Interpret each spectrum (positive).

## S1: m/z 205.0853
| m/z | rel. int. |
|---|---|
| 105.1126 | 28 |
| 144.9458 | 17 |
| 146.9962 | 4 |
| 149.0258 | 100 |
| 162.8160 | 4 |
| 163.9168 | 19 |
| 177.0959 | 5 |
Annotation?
Ion formula probably C12H13O3+. A better scan would help confirm this. Much of the strong signal is not assigned to this ion. Elutes at 793 s.

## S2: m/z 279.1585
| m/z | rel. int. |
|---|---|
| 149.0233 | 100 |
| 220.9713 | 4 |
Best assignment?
Ion C16H23O4+, likely [M+H]+ of C16H22O4; structure open. Likely class: Benzene and substituted derivatives. (p = 0.70). Elutes at 761 s.
Ranked candidates for C16H22O4 [M+H]+: Dibutyl phthalate, CCCCOC(=O)c1ccccc1C(=O)OCCCC, p=0.29; Diisobutyl phthalate, CC(C)COC(=O)c1ccccc1C(=O)OCC(C)C, p=0.07; Octyl hydrogen phthalate, CCCCCCCCOC(=O)c1ccccc1C(=O)O, p=0.06; MEHP, CCCCC(CC)COC(=O)c1ccccc1C(=O)O, p=0.05; none of these, p=0.53

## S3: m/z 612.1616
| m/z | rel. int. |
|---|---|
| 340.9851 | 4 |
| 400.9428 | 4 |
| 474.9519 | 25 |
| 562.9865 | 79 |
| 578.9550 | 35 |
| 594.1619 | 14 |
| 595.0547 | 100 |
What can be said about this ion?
Reads as siloxane background ion. A better scan would help confirm this. (p = 0.93). Elutes at 829 s.

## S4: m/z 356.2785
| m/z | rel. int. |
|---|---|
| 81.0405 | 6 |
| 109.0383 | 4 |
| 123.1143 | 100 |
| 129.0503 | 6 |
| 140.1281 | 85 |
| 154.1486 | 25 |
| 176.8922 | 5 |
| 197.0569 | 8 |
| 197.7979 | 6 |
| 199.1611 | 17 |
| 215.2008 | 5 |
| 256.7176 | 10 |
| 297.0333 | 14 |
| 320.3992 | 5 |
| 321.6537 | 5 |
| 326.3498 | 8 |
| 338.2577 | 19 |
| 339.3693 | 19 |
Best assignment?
Ion formula probably C20H38NO4+. Much of the strong signal is not assigned to this ion. Elutes at 737 s.

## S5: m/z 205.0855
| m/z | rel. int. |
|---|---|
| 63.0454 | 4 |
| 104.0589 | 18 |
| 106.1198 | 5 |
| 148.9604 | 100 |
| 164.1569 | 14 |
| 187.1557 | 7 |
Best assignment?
Ion formula probably C12H13O3+. A better scan would help confirm this. Much of the strong signal is not assigned to this ion. Elutes at 754 s.

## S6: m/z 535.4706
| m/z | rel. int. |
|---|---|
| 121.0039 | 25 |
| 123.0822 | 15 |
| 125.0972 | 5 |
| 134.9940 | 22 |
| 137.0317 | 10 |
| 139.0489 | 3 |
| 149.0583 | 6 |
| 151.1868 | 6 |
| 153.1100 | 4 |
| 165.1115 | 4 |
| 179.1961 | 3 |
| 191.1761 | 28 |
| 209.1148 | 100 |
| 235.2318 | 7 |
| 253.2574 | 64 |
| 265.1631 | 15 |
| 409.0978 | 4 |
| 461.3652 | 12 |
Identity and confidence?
Composition C34H63O4+; not identified further. A better scan would help confirm this. Much of the strong signal is not assigned to this ion. Elutes at 814 s.

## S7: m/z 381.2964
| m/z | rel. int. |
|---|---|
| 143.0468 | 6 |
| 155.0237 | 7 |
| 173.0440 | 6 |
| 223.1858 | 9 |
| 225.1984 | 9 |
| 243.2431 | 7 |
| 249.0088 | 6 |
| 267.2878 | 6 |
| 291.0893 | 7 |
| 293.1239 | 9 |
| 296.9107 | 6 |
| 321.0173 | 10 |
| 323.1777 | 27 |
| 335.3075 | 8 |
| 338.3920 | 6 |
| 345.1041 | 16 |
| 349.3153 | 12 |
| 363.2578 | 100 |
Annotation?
Ion formula probably C21H42NaO4+. Another ion of the same compound would help confirm this. Elutes at 700 s.

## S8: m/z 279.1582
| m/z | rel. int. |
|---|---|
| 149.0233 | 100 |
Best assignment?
Ion C16H23O4+, likely [M+H]+ of C16H22O4; structure open. Likely class: Benzene and substituted derivatives. (p = 0.91). Elutes at 836 s.
Ranked candidates for C16H22O4 [M+H]+: Dibutyl phthalate, CCCCOC(=O)c1ccccc1C(=O)OCCCC, p=0.30; Diisobutyl phthalate, CC(C)COC(=O)c1ccccc1C(=O)OCC(C)C, p=0.08; MEHP, CCCCC(CC)COC(=O)c1ccccc1C(=O)O, p=0.05; Octyl hydrogen phthalate, CCCCCCCCOC(=O)c1ccccc1C(=O)O, p=0.05; none of these, p=0.52

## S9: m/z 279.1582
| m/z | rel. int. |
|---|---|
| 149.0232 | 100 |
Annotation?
Ion C16H23O4+, likely [M+H]+ of C16H22O4; structure open. Likely class: Benzene and substituted derivatives. (p = 0.80). Elutes at 814 s.
Ranked candidates for C16H22O4 [M+H]+: Dibutyl phthalate, CCCCOC(=O)c1ccccc1C(=O)OCCCC, p=0.27; Octyl hydrogen phthalate, CCCCCCCCOC(=O)c1ccccc1C(=O)O, p=0.07; Diisobutyl phthalate, CC(C)COC(=O)c1ccccc1C(=O)OCC(C)C, p=0.06; none of these, p=0.60

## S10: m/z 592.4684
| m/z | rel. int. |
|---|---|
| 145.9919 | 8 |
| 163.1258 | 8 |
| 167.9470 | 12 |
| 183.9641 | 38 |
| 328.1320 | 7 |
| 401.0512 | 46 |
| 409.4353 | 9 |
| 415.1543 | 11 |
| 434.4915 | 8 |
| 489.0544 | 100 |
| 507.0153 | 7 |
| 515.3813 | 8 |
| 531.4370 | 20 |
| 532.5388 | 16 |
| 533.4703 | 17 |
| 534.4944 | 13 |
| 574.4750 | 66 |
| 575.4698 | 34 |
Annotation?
Composition C32H67NO6P+; not identified further. A better scan would help confirm this. Much of the strong signal is not assigned to this ion. Elutes at 861 s.

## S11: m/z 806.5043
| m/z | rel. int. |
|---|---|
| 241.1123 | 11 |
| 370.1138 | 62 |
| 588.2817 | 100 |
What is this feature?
Ion C48H69N3NaO6+, likely [M+Na]+ of C48H69N3O6; structure open. A better scan would help confirm this. (p = 0.75). Elutes at 842 s.
Ranked candidates for C48H69N3O6 [M+Na]+: Irganox 3114, CC(C)(C)c1cc(Cn2c(=O)n(Cc3cc(C(C)(C)C)c(O)c(C(C)(C)C)c3)c(=O)n(Cc3cc(C(C)(C)C)c(O)c(C(C)(C)C)c3)c2=O)cc(C(C)(C)C)c1O, p=0.30; none of these, p=0.70

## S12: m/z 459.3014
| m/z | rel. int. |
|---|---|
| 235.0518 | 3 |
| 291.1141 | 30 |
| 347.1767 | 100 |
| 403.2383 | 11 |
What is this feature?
Fragments: 403.2383 C24H36O3P+, 347.1767 C20H28O3P+, 291.1141 C16H20O3P+. Ion formula probably C28H44O3P+. (p = 0.78). Elutes at 762 s.
Ranked candidates for C28H43O3P [M+H]+: bis(2,4-ditert-butylphenyl) hydrogen phosphite, CC(C)(C)c1ccc(OP(O)Oc2ccc(C(C)(C)C)cc2C(C)(C)C)c(C(C)(C)C)c1, p=0.45; none of these, p=0.55

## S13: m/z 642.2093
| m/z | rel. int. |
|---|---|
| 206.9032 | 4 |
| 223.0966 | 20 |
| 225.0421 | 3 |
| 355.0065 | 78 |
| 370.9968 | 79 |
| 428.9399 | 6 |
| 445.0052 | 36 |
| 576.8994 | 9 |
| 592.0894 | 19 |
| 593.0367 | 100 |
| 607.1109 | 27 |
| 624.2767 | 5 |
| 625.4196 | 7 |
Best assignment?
Reads as siloxane background ion. A better scan would help confirm this. (p = 0.93). Elutes at 772 s.

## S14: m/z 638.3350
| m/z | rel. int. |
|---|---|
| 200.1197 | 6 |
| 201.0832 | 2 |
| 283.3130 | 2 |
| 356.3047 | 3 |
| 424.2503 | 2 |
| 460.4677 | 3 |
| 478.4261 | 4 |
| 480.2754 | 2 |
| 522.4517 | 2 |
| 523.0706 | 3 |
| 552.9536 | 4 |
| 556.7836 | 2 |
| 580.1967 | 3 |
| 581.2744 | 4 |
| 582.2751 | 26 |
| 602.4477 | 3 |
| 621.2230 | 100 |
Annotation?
Losses from the precursor: C4H8 to 582.2751. Ion formula probably C33H54NO7P2+. Another ion of the same compound would help confirm this. Much of the strong signal is not assigned to this ion. Elutes at 714 s.

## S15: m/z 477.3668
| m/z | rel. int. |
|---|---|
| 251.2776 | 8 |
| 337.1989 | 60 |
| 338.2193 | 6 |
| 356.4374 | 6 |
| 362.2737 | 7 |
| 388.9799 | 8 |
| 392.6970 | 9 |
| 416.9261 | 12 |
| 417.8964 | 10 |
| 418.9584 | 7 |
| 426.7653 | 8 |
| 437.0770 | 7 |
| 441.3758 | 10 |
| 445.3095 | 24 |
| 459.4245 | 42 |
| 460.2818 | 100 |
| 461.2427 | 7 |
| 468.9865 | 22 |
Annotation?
Ion formula probably C28H49N2O4+. A better scan would help confirm this. Much of the strong signal is not assigned to this ion. Elutes at 849 s.

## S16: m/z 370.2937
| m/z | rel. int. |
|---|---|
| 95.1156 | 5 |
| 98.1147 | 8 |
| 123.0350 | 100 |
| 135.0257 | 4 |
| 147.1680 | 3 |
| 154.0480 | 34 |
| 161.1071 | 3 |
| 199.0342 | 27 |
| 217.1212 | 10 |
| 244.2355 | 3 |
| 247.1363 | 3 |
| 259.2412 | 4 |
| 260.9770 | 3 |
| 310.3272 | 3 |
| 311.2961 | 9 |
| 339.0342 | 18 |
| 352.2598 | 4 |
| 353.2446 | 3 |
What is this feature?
Ion formula probably C21H40NO4+. A better scan would help confirm this. Much of the strong signal is not assigned to this ion. Elutes at 821 s.

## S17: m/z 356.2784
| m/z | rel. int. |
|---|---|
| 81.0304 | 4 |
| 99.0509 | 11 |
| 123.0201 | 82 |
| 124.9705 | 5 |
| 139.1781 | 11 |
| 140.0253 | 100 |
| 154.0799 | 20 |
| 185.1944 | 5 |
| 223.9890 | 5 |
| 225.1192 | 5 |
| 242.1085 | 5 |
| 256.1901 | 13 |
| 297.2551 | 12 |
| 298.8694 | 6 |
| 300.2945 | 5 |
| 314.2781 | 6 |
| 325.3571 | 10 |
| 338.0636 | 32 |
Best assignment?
Ion formula probably C20H38NO4+. Elutes at 795 s.

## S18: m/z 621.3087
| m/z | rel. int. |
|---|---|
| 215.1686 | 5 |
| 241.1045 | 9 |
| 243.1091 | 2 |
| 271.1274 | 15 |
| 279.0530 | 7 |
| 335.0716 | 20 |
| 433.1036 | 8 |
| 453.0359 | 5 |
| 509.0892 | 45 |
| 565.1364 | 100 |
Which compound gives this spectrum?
Composition C33H51O7P2+; not identified further. A better scan would help confirm this. Much of the strong signal is not assigned to this ion. Elutes at 720 s.

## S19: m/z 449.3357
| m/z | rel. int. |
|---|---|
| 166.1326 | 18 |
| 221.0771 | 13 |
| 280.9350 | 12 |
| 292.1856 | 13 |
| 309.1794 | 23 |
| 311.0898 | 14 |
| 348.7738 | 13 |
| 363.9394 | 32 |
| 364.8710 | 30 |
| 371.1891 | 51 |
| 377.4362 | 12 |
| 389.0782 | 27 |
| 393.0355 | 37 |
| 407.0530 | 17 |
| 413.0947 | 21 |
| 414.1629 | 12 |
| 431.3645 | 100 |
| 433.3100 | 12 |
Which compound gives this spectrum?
Ion formula probably C26H45N2O4+. A better scan would help confirm this. Much of the strong signal is not assigned to this ion. Elutes at 708 s.

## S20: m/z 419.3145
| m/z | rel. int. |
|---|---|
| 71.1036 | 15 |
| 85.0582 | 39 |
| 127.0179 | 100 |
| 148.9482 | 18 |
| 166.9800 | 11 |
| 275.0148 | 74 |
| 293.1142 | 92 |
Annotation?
Ion C26H43O4+, likely [M+H]+ of C26H42O4; structure open. Much of the strong signal is not assigned to this ion. Elutes at 755 s.

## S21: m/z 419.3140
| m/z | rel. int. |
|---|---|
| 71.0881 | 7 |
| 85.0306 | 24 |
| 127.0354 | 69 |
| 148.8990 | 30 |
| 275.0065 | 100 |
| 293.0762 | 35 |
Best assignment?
Ion formula probably C26H43O4+. Much of the strong signal is not assigned to this ion. Elutes at 810 s.

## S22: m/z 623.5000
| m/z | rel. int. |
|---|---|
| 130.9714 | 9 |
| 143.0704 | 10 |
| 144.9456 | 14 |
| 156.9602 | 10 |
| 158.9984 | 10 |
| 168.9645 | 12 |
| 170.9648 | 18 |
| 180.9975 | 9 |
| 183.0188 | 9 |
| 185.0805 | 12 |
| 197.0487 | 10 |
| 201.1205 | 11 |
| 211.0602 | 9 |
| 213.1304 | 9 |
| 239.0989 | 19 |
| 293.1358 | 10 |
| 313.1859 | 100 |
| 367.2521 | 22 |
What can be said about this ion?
Composition C41H67O4+; not identified further. A better scan would help confirm this. Much of the strong signal is not assigned to this ion. Elutes at 858 s.

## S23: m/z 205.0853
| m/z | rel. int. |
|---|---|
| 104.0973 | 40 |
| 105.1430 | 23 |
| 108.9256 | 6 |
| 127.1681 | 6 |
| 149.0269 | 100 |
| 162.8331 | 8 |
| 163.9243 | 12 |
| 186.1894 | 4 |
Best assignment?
Ion formula probably C12H13O3+. Much of the strong signal is not assigned to this ion. Elutes at 830 s.

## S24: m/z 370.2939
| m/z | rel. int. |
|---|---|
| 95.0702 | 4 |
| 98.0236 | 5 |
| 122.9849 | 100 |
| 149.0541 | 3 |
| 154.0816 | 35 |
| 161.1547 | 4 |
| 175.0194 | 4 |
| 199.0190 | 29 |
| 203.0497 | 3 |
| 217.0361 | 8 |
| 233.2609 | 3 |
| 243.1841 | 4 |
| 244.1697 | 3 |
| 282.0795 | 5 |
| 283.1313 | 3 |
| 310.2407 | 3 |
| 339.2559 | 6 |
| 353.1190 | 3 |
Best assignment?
Ion formula probably C21H40NO4+. Much of the strong signal is not assigned to this ion. Elutes at 784 s.

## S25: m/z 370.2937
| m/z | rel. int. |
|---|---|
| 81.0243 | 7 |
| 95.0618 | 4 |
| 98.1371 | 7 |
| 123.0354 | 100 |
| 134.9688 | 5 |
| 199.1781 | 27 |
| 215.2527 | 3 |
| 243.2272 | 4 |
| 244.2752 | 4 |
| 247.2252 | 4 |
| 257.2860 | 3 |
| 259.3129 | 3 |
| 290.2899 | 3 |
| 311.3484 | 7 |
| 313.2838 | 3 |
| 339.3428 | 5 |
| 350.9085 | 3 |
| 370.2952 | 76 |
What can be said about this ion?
Ion formula probably C21H40NO4+. A better scan would help confirm this. Much of the strong signal is not assigned to this ion. Elutes at 856 s.

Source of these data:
Organism: Homo sapiens
Acquired on: LTQ Velos ETD
Method: LC-MS/MS lipidomics, positive mode
Clinical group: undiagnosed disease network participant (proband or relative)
Material: blood plasma
Data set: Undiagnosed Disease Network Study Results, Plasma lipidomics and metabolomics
